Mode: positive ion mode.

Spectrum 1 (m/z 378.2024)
70.0654 100 C4H8N+
72.0811 10 C4H10N+
120.0810 7 C8H10N+
169.1332 19 C9H17N2O+
197.1278 11 C10H17N2O2+
231.0963 6
279.1332 52 C14H19N2O4+ loss of C5H9NO
361.0370 5
378.2007 7 C19H28N3O5+ (precursor)
Assignment: [M+H]+ of C19H27N3O5; a weak lead is Val-Pro-Tyr, CC(C)C(N)C(=O)N1CCCC1C(=O)NC(Cc1ccc(O)cc1)C(=O)O or something close to it. Likely class: Carboxylic acids and derivatives. Retention time: 116 s.
Possible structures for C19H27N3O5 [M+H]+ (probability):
- Val-Pro-Tyr, CC(C)C(N)C(=O)N1CCCC1C(=O)NC(Cc1ccc(O)cc1)C(=O)O: 67%
- not listed: 33%

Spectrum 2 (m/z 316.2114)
62.0604 6 C2H8NO+
81.0700 7 C6H9+
86.0966 7 C5H12N+
102.0913 100 C5H12NO+
123.1167 25 C9H15+
128.1071 4
316.2118 40 C16H30NO5+ (precursor)
Assignment: C16H30NO5+; most likely C16H29NO5 as [M+H]+. No structure assigned. Likely class: Fatty Acyls. Retention time: 118 s.
Possible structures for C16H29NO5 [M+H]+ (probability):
- COC(=O)CCC(=O)OCCN1C(C)(C)CC(O)CC1(C)C: 11%
- CC1(C)CC(OC(=O)CCCC(=O)O)CC(C)(C)N1CCO (in silico): 3%
- COC(=O)CCC(=O)OC1CC(C)(C)N(CCO)C(C)(C)C1 (in silico): 3%
- not listed: 83%

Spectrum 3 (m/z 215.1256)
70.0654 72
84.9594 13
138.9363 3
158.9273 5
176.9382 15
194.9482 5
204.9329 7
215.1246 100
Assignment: Reads as inorganic or metal-containing ion. A better scan would help confirm this. Retention time: 125 s.

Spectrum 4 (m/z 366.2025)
86.0965 65 C5H12N+
91.9865 5
120.0808 100 C8H10N+
143.0422 5
157.1334 10 C8H17N2O+
182.0809 5 C9H12NO3+
228.9246 6
233.1651 33 C14H21N2O+
261.1598 7 C15H21N2O2+
315.3687 5
Assignment: [M+H]+ of C18H27N3O5; a weak lead is Phe-Leu-Ser, CC(C)CC(NC(=O)C(N)Cc1ccccc1)C(=O)NC(CO)C(=O)O or something close to it. Likely class: Polypeptides. Retention time: 129 s.
Possible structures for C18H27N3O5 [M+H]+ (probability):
- Phe-Ile-Ser, CCC(C)C(NC(=O)C(N)Cc1ccccc1)C(=O)NC(CO)C(=O)O: 17%
- Phe-Leu-Ser, CC(C)CC(NC(=O)C(N)Cc1ccccc1)C(=O)NC(CO)C(=O)O: 17%
- Leu-Phe-Ser, CC(C)CC(N)C(=O)NC(Cc1ccccc1)C(=O)NC(CO)C(=O)O: 3%
- not listed: 63%

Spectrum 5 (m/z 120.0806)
56.0499 5 C3H6N+ loss of C5H4
68.8859 1
74.0603 9
78.9971 5
91.0543 3 C7H7+ loss of CH3N
93.0699 10 C7H9+ loss of HCN
97.0076 31
102.0129 2
102.0550 2
103.0541 28 C8H7+ loss of NH3
120.0807 100 C8H10N+ (precursor)
Assignment: Ion formula C8H10N+; adduct and structure open. May be an in-source fragment. Retention time: 131 s.

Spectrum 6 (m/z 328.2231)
70.0654 100 C4H8N+
72.0810 8 C4H10N+
86.0964 25 C5H12N+
89.0597 4
116.0704 7 C5H10NO2+
169.1332 7 C9H17N2O+
183.1487 9 C10H19N2O+
211.1435 6 C11H19N2O2+
215.1390 78 C10H19N2O3+
229.1547 32 C11H21N2O3+ loss of C5H9NO
328.2233 8 C16H30N3O4+ (precursor)
Assignment: [M+H]+ of C16H29N3O4; a weak lead is CCC(C)C(NC(=O)C1CCCN1C(=O)C(N)C(C)C)C(=O)O or something close to it. Retention time: 132 s.
Possible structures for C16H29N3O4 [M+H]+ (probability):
- Ile-Pro-Val, CCC(C)C(N)C(=O)N1CCCC1C(=O)NC(C(=O)O)C(C)C: 28%
- Leu-Pro-Val, CC(C)CC(N)C(=O)N1CCCC1C(=O)NC(C(=O)O)C(C)C: 10%
- CCC(C)C(NC(=O)C1CCCN1C(=O)C(N)C(C)C)C(=O)O: 3%
- not listed: 59%

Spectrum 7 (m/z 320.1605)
70.0654 92 C4H8N+
120.0808 6 C8H10N+
127.0865 100 C6H11N2O+
155.0813 45 C7H11N2O2+
263.1388 11 C14H19N2O3+ loss of C2H3NO
320.1605 3 C16H22N3O4+ (precursor)
Assignment: Likely Gly-Pro-Phe, NCC(=O)N1CCCC1C(=O)NC(Cc1ccccc1)C(=O)O or a close isomer (C16H21N3O4, [M+H]+). Likely class: Polypeptides. Retention time: 134 s.
Possible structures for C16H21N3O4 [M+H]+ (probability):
- Gly-Pro-Phe, NCC(=O)N1CCCC1C(=O)NC(Cc1ccccc1)C(=O)O: 78%
- not listed: 22%

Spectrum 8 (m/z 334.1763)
54.0047 3
70.0654 100 C4H8N+
86.0966 9 C5H12N+
96.0446 6 C5H6NO+
103.9745 4
120.0805 18 C8H10N+
141.1019 35 C7H13N2O+
169.0967 16 C8H13N2O2+
175.0865 6 C10H11N2O+
187.1076 29 C8H15N2O3+
207.1434 4
217.1334 6 C13H17N2O+
221.0920 9 C11H13N2O3+
245.1267 5
263.1392 37 C14H19N2O3+ loss of C3H5NO
334.1758 11 C17H24N3O4+ (precursor)
Assignment: [M+H]+ of C17H23N3O4; a weak lead is Ala-Phe-Pro, CC(N)C(=O)NC(Cc1ccccc1)C(=O)N1CCCC1C(=O)O or something close to it. Retention time: 134 s.
Possible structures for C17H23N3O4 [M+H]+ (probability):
- Ala-Phe-Pro, CC(N)C(=O)NC(Cc1ccccc1)C(=O)N1CCCC1C(=O)O: 26%
- Ala-Pro-Phe, CC(N)C(=O)N1CCCC1C(=O)NC(Cc1ccccc1)C(=O)O: 22%
- not listed: 52%

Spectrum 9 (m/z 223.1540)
71.0328 3
73.0650 100 C4H9O+ from *CCOCC
89.0596 100 C4H9O2+
107.0700 4
117.0910 85 C6H13O2+ from *CCOCCOCC
133.0861 23 C6H13O3+ loss of C4H10O2
138.0911 4
161.1170 5 C8H17O3+ from *CCOCCOCCOCC
223.1532 8 C10H23O5+ (precursor)
Assignment: Likely 3,6,9,12-Tetraoxatetradecan-1-ol, CCOCCOCCOCCOCCO (C10H22O5, [M+H]+). Retention time: 136 s.
Possible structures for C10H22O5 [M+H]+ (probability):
- 3,6,9,12-Tetraoxatetradecan-1-ol, CCOCCOCCOCCOCCO: 80%
- not listed: 20%

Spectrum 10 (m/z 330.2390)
72.0810 57 C4H10N+
86.0965 100 C5H12N+
108.8923 3
119.0494 3
136.0757 40 C8H10NO+
137.0791 33
185.1647 59 C10H21N2O+
213.1592 23 C11H21N2O2+
217.1553 5 C10H21N2O3+
237.9824 3
Assignment: C16H32N3O4+; most likely C16H31N3O4 as [M+H]+. No structure assigned. Retention time: 147 s.
Possible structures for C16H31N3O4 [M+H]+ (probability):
- Leu-Val-Val, CC(C)CC(N)C(=O)NC(C(=O)NC(C(=O)O)C(C)C)C(C)C: 11%
- Ile-Val-Val, CCC(C)C(N)C(=O)NC(C(=O)NC(C(=O)O)C(C)C)C(C)C: 5%
- Val-Ile-Val, CCC(C)C(NC(=O)C(N)C(C)C)C(=O)NC(C(=O)O)C(C)C: 5%
- Val-Leu-Val, CC(C)CC(NC(=O)C(N)C(C)C)C(=O)NC(C(=O)O)C(C)C: 3%
- not listed: 76%

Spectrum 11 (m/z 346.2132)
70.0656 7 C4H8N+
84.0446 7 C4H6NO+
86.0965 11 C5H12N+
98.0603 8 C5H8NO+
124.0757 51 C7H10NO+
126.0911 27 C7H12NO+
138.0919 15 C8H12NO+
150.0915 46 C9H12NO+
152.1069 79 C9H14NO+
175.8109 6
176.1068 100 C11H14NO+
178.1226 30 C11H16NO+
261.1600 34 C15H21N2O2+ loss of C4H7NO
Assignment: Best ion formula, uncertain: C19H28N3O3+. A better scan would help confirm this. Retention time: 148 s.

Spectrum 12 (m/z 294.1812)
84.0808 100 C5H10N+
101.1072 5 C5H13N2+
120.0807 4
129.1021 25 C6H13N2O+
147.1126 8 C6H15N2O2+
277.1541 6 C15H21N2O3+ loss of NH3
294.1810 13 C15H24N3O3+ (precursor)
Assignment: [M+H]+ of C15H23N3O3; a weak lead is Lysylphenylalanine, NCCCCC(N)C(=O)NC(Cc1ccccc1)C(=O)O or something close to it. Likely class: Carboxylic acids and derivatives. Retention time: 148 s.
Possible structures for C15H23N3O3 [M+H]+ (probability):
- Lysylphenylalanine, NCCCCC(N)C(=O)NC(Cc1ccccc1)C(=O)O: 35%
- phenylalanyllysine, NCCCCC(NC(=O)C(N)Cc1ccccc1)C(=O)O: 6%
- not listed: 59%

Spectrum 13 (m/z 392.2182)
70.0654 100 C4H8N+
86.0964 15 C5H12N+
136.0756 4
182.0806 5 C9H12NO3+
183.1494 17 C10H19N2O+
211.1439 8 C11H19N2O2+
279.1337 65 C14H19N2O4+
392.2177 8 C20H30N3O5+ (precursor)
Assignment: [M+H]+ of C20H29N3O5; a weak lead is Ile-Pro-Tyr, CCC(C)C(N)C(=O)N1CCCC1C(=O)NC(Cc1ccc(O)cc1)C(=O)O or something close to it. Likely class: Carboxylic acids and derivatives. Retention time: 149 s.
Possible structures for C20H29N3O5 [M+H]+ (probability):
- Ile-Pro-Tyr, CCC(C)C(N)C(=O)N1CCCC1C(=O)NC(Cc1ccc(O)cc1)C(=O)O: 29%
- Leu-Pro-Tyr, CC(C)CC(N)C(=O)N1CCCC1C(=O)NC(Cc1ccc(O)cc1)C(=O)O: 15%
- not listed: 56%

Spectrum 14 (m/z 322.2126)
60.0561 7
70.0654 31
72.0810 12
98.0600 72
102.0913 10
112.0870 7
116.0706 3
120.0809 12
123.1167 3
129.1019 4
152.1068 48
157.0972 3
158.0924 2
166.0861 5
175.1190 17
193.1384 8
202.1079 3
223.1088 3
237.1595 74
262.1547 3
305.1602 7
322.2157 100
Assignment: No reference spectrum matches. Tentative formulas, best first: C17H28N3O3+, score 0.60. The first would be C17H27N3O3 as [M+H]+. Assuming C17H28N3O3+: assigned ions: 237.1595 C13H21N2O2+, 166.0861 C9H12NO2+, 157.0972 C7H13N2O2+, 152.1068 C9H14NO+, 129.1019 C6H13N2O+, 120.0809 C8H10N+, 112.0870 C5H10N3+, 102.0913 C5H12NO+, 98.0600 C5H8NO+, 72.0810 C4H10N+, 70.0654 C4H8N+. Retention time: 151 s.

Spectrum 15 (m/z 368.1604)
130.0651 36 C9H8N+
132.0807 25 C9H10N+
136.0757 15 C8H10NO+
144.0806 31 C10H10N+
159.0916 100 C10H11N2+
162.0545 11 C9H8NO2+
170.0598 23 C11H8NO+
323.1387 3
351.1339 31 C20H19N2O4+ loss of NH3
Assignment: Likely Tryptophyltyrosine, NC(Cc1c[nH]c2ccccc12)C(=O)NC(Cc1ccc(O)cc1)C(=O)O or a close isomer (C20H21N3O4, [M+H]+). Likely class: Carboxylic acids and derivatives. Retention time: 155 s.
Possible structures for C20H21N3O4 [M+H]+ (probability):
- Tryptophyltyrosine, NC(Cc1c[nH]c2ccccc12)C(=O)NC(Cc1ccc(O)cc1)C(=O)O: 72%
- YW dipeptide, NC(Cc1ccc(O)cc1)C(=O)NC(Cc1c[nH]c2ccccc12)C(=O)O: 4%
- not listed: 24%

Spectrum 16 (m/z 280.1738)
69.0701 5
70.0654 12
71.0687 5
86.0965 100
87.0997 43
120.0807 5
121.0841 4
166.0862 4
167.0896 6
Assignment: C15H23N2O3+; most likely C15H22N2O3 as [M+H]+. No structure assigned. The selected precursor is its M+1 isotope peak. Retention time: 157 s.

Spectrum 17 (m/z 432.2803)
70.0654 4
85.0584 3
86.0964 10
87.0440 5 C4H7O2+
89.0597 100 C4H9O2+ from *CCOCCO
110.0804 3
133.0858 54 C6H13O3+ from *CCOCCOCCO
149.8201 3
177.1127 17 C8H17O4+ from *CCOCCOCCOCCO
221.1377 4
315.1969 3
415.2548 12 C18H39O10+ loss of NH3
Assignment: Likely Nonaethylene glycol, OCCOCCOCCOCCOCCOCCOCCOCCOCCO (C18H38O10, [M+NH4]+). Likely class: Organooxygen compounds. Retention time: 159 s.
Possible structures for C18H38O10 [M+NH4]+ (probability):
- Nonaethylene glycol, OCCOCCOCCOCCOCCOCCOCCOCCOCCO: 87%
- not listed: 13%

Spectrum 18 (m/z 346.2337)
69.0703 4
74.0603 26 C3H8NO+
86.0965 100 C5H12N+
125.1077 4 C7H13N2+
132.1017 11 C6H14NO2+
142.1226 22 C8H16NO+
152.1077 4 C9H14NO+
169.1337 4
187.1439 39 C9H19N2O2+
197.1282 6 C10H17N2O2+
215.1392 32 C10H19N2O3+
233.1496 36 C10H21N2O4+
Assignment: [M+H]+ of C16H31N3O5; a weak lead is Thr-Leu-Ile, CCC(C)C(NC(=O)C(CC(C)C)NC(=O)C(N)C(C)O)C(=O)O or something close to it. Likely class: Polypeptides. Retention time: 167 s.
Possible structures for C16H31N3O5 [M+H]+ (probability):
- Thr-Ile-Ile, CCC(C)C(NC(=O)C(NC(=O)C(N)C(C)O)C(C)CC)C(=O)O: 13%
- Thr-Ile-Leu, CCC(C)C(NC(=O)C(N)C(C)O)C(=O)NC(CC(C)C)C(=O)O: 7%
- Thr-Leu-Ile, CCC(C)C(NC(=O)C(CC(C)C)NC(=O)C(N)C(C)O)C(=O)O: 5%
- not listed: 75%

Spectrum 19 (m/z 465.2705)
86.0965 100 C5H12N+
120.0808 9 C8H10N+
136.0756 55 C8H10NO+
159.0761 4 C6H11N2O3+
163.9768 4
166.0860 9 C9H12NO2+
189.1225 17 C8H17N2O3+
201.1242 6 C9H17N2O3+
229.1182 10 C10H17N2O4+
249.1590 44 C14H21N2O2+
277.1531 17
Assignment: Best ion formula, uncertain: C23H37N4O6+. This ion alone may not settle the call. Retention time: 168 s.

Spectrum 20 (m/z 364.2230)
60.9038 4
70.0651 6 C4H8N+
72.0810 100 C4H10N+
86.0964 5 C5H12N+
163.8184 5
166.0864 10 C9H12NO2+
171.1491 61 C9H19N2O+
199.1436 16 C10H19N2O2+
240.9219 8
251.1360 6
364.2204 12 C19H30N3O4+ (precursor)
Assignment: Likely Val-Val-Phe, CC(C)C(N)C(=O)NC(C(=O)NC(Cc1ccccc1)C(=O)O)C(C)C or a close isomer (C19H29N3O4, [M+H]+). Retention time: 171 s.
Possible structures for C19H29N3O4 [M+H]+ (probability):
- Val-Val-Phe, CC(C)C(N)C(=O)NC(C(=O)NC(Cc1ccccc1)C(=O)O)C(C)C: 75%
- not listed: 25%

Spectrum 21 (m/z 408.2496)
86.0965 100 C5H12N+
120.0805 4 C8H10N+
136.0758 4 C8H10NO+
165.0544 4 C9H9O3+
166.0860 3
182.0812 8 C9H12NO3+
199.1802 43 C11H23N2O+
215.1387 3
227.1754 12 C12H23N2O2+
Assignment: [M+H]+ of C21H33N3O5; a weak lead is Leu-Ile-Tyr, CCC(C)C(NC(=O)C(N)CC(C)C)C(=O)NC(Cc1ccc(O)cc1)C(=O)O or something close to it. Retention time: 172 s.
Possible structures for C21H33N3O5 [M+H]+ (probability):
- Leu-Leu-Tyr, CC(C)CC(N)C(=O)NC(CC(C)C)C(=O)NC(Cc1ccc(O)cc1)C(=O)O: 16%
- Ile-Leu-Tyr, CCC(C)C(N)C(=O)NC(CC(C)C)C(=O)NC(Cc1ccc(O)cc1)C(=O)O: 9%
- Leu-Ile-Tyr, CCC(C)C(NC(=O)C(N)CC(C)C)C(=O)NC(Cc1ccc(O)cc1)C(=O)O: 6%
- Ile-Ile-Tyr, CCC(C)C(N)C(=O)NC(C(=O)NC(Cc1ccc(O)cc1)C(=O)O)C(C)CC: 4%
- not listed: 65%

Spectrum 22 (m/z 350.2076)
69.0701 4 C5H9+
86.0965 100 C5H12N+
120.0806 20 C8H10N+
123.1168 3
143.0941 8
157.1334 36 C8H17N2O+
166.0862 28 C9H12NO2+
184.1332 4 C10H18NO2+
185.1284 29 C9H17N2O2+
191.1171 3
202.1069 4
237.1231 18 C12H17N2O3+
250.1535 4
Assignment: Likely Ile-Ala-Phe, CCC(C)C(N)C(=O)NC(C)C(=O)NC(Cc1ccccc1)C(=O)O or a close isomer (C18H27N3O4, [M+H]+). Likely class: Polypeptides. Retention time: 174 s.
Possible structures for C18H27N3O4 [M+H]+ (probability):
- Ile-Ala-Phe, CCC(C)C(N)C(=O)NC(C)C(=O)NC(Cc1ccccc1)C(=O)O: 72%
- Leu-Ala-Phe, CC(C)CC(N)C(=O)NC(C)C(=O)NC(Cc1ccccc1)C(=O)O: 6%
- not listed: 22%

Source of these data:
Source given for the study: environmental samples
Mass spectrometer: Q Exactive
Method: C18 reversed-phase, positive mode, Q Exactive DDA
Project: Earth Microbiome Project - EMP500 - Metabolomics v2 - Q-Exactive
